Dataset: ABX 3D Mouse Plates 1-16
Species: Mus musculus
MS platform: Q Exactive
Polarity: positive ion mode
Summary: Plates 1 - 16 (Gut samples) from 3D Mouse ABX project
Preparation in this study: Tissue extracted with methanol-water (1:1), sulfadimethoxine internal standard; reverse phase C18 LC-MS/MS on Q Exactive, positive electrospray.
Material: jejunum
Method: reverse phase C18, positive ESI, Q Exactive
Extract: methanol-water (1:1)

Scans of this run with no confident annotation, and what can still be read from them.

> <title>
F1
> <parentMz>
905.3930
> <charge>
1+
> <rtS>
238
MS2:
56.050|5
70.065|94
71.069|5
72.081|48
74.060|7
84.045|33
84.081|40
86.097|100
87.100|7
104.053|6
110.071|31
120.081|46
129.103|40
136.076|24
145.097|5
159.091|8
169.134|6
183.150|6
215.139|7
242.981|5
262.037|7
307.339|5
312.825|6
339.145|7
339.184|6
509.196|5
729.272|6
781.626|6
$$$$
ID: Low-mass fragments fit 169.134 C9H17N2O+, 145.097 C6H13N2O2+, 136.076 C8H10NO+, 120.081 C8H10N+, 110.071 C5H8N3+, 86.097 C5H12N+, 84.081 C5H10N+, 84.045 C4H6NO+, 74.060 C3H8NO+, 72.081 C4H10N+, 70.065 C4H8N+, 56.050 C3H6N+.

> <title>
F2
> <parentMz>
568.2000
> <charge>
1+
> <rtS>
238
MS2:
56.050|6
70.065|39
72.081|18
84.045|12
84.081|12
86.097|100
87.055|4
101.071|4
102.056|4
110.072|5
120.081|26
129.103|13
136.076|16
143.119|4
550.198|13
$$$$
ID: Low-mass fragments fit 136.076 C8H10NO+, 120.081 C8H10N+, 86.097 C5H12N+, 84.081 C5H10N+, 84.045 C4H6NO+, 72.081 C4H10N+, 70.065 C4H8N+, 56.050 C3H6N+. Formula candidates: C21H34N3O15+ (89% of fragment height).

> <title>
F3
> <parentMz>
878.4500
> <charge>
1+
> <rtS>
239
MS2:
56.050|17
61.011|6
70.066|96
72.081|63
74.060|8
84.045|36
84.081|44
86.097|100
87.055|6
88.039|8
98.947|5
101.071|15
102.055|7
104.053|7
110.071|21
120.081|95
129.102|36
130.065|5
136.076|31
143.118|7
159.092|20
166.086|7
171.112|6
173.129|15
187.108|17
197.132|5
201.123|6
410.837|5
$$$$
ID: Low-mass fragments fit 159.092 C10H11N2+, 136.076 C8H10NO+, 130.065 C9H8N+, 120.081 C8H10N+, 110.071 C5H8N3+, 102.055 C4H8NO2+, 101.071 C4H9N2O+, 88.039 C3H6NO2+, 87.055 C3H7N2O+, 86.097 C5H12N+, 84.081 C5H10N+, 84.045 C4H6NO+, 74.060 C3H8NO+, 72.081 C4H10N+, 70.066 C4H8N+, 56.050 C3H6N+.

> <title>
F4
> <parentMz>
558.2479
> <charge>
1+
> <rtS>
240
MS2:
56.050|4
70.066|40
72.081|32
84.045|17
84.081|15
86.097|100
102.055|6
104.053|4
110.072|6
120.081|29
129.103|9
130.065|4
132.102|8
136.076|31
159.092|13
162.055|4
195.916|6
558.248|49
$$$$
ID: Low-mass fragments fit 159.092 C10H11N2+, 136.076 C8H10NO+, 132.102 C6H14NO2+, 120.081 C8H10N+, 110.072 C5H8N3+, 102.055 C4H8NO2+, 86.097 C5H12N+, 84.081 C5H10N+, 84.045 C4H6NO+, 72.081 C4H10N+, 70.066 C4H8N+.

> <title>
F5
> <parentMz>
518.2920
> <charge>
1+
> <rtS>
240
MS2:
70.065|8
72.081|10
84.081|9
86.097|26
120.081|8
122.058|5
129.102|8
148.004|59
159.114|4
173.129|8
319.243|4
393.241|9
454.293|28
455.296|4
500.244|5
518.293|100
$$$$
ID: Best ion formula, uncertain: C27H45NNaO5S+.
Annotated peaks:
  70.065 C4H8N+
  72.081 C4H10N+
  84.081 C5H10N+
  86.097 C5H12N+
  120.081 C8H10N+
  122.058 C5H9NNaO+
  454.293 C26H41NNaO4+ loss of CH4OS
  518.293 C27H45NNaO5S+ precursor
Candidates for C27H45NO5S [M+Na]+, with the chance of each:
  CC(CCC(=O)NCCS(=O)(=O)O)C1CCC2C3CCC4CC(C=O)CCC4(C)C3CCC12C (in silico) (0.17)
  other (0.83)

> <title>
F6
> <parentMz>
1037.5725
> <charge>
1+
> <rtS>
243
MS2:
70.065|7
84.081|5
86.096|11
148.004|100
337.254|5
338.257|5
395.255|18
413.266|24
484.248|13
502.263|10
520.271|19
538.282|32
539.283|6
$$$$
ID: Low-mass fragments fit 86.096 C5H12N+, 70.065 C4H8N+.

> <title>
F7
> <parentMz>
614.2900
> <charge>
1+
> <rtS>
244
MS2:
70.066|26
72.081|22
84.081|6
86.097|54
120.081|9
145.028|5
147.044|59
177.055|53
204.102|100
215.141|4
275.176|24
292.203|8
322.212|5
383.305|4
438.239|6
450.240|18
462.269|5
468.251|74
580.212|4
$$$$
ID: Low-mass fragments fit 120.081 C8H10N+, 86.097 C5H12N+, 84.081 C5H10N+, 72.081 C4H10N+, 70.066 C4H8N+.

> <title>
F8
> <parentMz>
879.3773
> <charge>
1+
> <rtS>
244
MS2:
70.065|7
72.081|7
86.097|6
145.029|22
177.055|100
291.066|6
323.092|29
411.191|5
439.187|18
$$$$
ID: Low-mass fragments fit 86.097 C5H12N+, 72.081 C4H10N+, 70.065 C4H8N+.

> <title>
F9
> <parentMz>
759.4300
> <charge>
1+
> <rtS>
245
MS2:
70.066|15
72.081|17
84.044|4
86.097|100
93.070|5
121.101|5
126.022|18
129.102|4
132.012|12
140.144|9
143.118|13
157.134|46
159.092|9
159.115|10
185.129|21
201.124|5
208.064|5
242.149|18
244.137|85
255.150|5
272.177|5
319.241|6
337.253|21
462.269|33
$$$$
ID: Low-mass fragments fit 159.092 C10H11N2+, 157.134 C8H17N2O+, 143.118 C7H15N2O+, 140.144 C9H18N+, 121.101 C9H13+, 93.070 C7H9+, 86.097 C5H12N+, 72.081 C4H10N+, 70.066 C4H8N+.

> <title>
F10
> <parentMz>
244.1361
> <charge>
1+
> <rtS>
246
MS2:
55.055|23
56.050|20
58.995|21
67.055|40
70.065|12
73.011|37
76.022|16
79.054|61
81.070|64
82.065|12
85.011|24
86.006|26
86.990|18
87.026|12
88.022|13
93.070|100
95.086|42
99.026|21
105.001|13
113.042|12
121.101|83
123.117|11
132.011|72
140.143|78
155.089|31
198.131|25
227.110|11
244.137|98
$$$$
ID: Ion C12H22NO2S+, likely [M+H]+ of C12H21NO2S; structure open. Class: Carboxylic acids and derivatives.
Annotated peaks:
  55.055 C4H7+
  56.050 C3H6N+
  58.995 C2H3S+
  67.055 C5H7+
  70.065 C4H8N+
  73.011 C3H5S+
  76.022 C2H6NS+
  79.054 C6H7+
  81.070 C6H9+
  82.065 C5H8N+
  85.011 C4H5S+
  86.006 C3H4NS+
  86.990 C3H3OS+
  87.026 C4H7S+
  88.022 C3H6NS+
  93.070 C7H9+
  95.086 C7H11+
  99.026 C5H7S+
  105.001 C3H5O2S+
  113.042 C6H9S+
  121.101 C9H13+
  123.117 C9H15+
  132.011 C4H6NO2S+
  140.143 C9H18N+
  155.089 C9H15S+ loss of C3H7NO2
  198.131 C11H20NS+ loss of CH2O2
  227.110 C12H19O2S+ loss of NH3
  244.137 C12H22NO2S+ precursor
Candidates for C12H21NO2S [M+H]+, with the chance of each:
  CCCCCC=CCC1NC(C(=O)O)CS1 (in silico) (0.17)
  CC(C)=CCCC(C)C1NC(C(=O)O)CS1 (0.04)
  other (0.79)

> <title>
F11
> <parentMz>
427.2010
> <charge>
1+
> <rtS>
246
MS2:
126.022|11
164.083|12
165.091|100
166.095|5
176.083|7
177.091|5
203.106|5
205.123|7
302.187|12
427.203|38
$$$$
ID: Formula candidates: C19H31N4O5S+ (94% of fragment height).

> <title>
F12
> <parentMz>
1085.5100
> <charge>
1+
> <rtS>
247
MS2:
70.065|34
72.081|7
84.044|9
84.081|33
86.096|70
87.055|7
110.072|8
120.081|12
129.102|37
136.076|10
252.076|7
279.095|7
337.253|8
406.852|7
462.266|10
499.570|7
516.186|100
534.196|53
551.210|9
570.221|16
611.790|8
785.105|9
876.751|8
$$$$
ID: Low-mass fragments fit 136.076 C8H10NO+, 120.081 C8H10N+, 87.055 C3H7N2O+, 86.096 C5H12N+, 84.081 C5H10N+, 84.044 C4H6NO+, 72.081 C4H10N+, 70.065 C4H8N+.

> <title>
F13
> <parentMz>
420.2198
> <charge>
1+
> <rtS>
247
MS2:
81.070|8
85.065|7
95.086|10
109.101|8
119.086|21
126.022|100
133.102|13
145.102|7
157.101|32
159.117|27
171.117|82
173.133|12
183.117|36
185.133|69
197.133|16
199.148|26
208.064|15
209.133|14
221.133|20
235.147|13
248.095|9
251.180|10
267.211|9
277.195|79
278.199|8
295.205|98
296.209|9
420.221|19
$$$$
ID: Formula candidates: C23H34NO4S+ (100% of fragment height); C26H31ClN3+ (100% of fragment height). The first would be C23H33NO4S as [M+H]+. Assuming C23H34NO4S+: peaks explained: 295.205 C21H27O+, 277.195 C21H25+, 267.211 C20H27+, 251.180 C19H23+, 248.095 C10H18NO4S+, 235.147 C18H19+, 221.133 C17H17+, 209.133 C16H17+, 208.064 C7H14NO4S+, 199.148 C15H19+, 197.133 C15H17+, 185.133 C14H17+, 183.117 C14H15+, 173.133 C13H17+, 171.117 C13H15+, 159.117 C12H15+, 157.101 C12H13+, 145.102 C11H13+, 133.102 C10H13+, 126.022 C2H8NO3S+, 119.086 C9H11+, 109.101 C8H13+, 95.086 C7H11+, 85.065 C5H9O+, 81.070 C6H9+.

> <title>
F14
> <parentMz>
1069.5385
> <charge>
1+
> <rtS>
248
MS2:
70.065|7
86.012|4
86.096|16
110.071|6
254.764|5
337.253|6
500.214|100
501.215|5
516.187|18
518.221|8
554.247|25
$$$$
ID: Low-mass fragments fit 110.071 C5H8N3+, 86.096 C5H12N+, 70.065 C4H8N+.

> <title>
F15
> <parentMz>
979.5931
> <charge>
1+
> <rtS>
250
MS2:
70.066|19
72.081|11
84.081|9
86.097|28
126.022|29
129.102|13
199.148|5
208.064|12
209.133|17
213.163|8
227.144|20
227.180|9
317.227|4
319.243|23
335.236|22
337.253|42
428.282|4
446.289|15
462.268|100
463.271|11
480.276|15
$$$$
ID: Low-mass fragments fit 86.097 C5H12N+, 84.081 C5H10N+, 72.081 C4H10N+, 70.066 C4H8N+.

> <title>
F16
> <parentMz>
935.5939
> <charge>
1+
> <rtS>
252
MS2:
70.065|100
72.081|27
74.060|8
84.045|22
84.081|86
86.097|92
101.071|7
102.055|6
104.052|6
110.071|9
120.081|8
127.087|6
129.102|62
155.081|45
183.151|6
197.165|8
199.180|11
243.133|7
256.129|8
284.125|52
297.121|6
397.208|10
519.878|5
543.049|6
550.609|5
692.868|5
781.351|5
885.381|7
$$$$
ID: Low-mass fragments fit 127.087 C6H11N2O+, 120.081 C8H10N+, 110.071 C5H8N3+, 102.055 C4H8NO2+, 101.071 C4H9N2O+, 86.097 C5H12N+, 84.081 C5H10N+, 84.045 C4H6NO+, 74.060 C3H8NO+, 72.081 C4H10N+, 70.065 C4H8N+.

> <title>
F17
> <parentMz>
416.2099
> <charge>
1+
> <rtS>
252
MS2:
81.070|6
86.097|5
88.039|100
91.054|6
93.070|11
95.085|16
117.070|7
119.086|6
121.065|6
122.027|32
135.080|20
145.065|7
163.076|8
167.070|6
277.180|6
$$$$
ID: Ion C20H34NO6S+, likely [M+H]+ of C20H33NO6S; structure open.
Annotated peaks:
  81.070 C6H9+
  86.097 C5H12N+
  88.039 C3H6NO2+
  91.054 C7H7+
  93.070 C7H9+
  95.085 C7H11+
  117.070 C9H9+
  119.086 C9H11+
  121.065 C8H9O+
  122.027 C3H8NO2S+
  135.080 C9H11O+
  145.065 C10H9O+
  163.076 C10H11O2+
  167.070 C9H11O3+
  277.180 C17H25O3+

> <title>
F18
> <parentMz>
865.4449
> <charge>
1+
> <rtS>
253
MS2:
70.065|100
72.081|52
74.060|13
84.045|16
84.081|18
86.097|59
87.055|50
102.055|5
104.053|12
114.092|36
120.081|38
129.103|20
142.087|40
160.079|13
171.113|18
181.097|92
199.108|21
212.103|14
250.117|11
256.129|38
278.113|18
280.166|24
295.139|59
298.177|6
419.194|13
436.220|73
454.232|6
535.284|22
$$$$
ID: Low-mass fragments fit 171.113 C8H15N2O2+, 142.087 C7H12NO2+, 120.081 C8H10N+, 114.092 C6H12NO+, 102.055 C4H8NO2+, 87.055 C3H7N2O+, 86.097 C5H12N+, 84.081 C5H10N+, 84.045 C4H6NO+, 74.060 C3H8NO+, 72.081 C4H10N+, 70.065 C4H8N+.

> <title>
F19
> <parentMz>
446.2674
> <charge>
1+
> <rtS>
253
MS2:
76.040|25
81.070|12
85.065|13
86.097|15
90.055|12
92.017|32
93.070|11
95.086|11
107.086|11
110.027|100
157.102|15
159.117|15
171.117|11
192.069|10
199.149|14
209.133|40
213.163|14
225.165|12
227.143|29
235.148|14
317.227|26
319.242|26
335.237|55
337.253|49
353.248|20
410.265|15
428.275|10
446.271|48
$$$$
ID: Low-mass fragments fit 171.117 C13H15+, 159.117 C12H15+, 157.102 C12H13+, 107.086 C8H11+, 95.086 C7H11+, 93.070 C7H9+, 90.055 C3H8NO2+, 86.097 C5H12N+, 85.065 C5H9O+, 81.070 C6H9+, 76.040 C2H6NO2+.
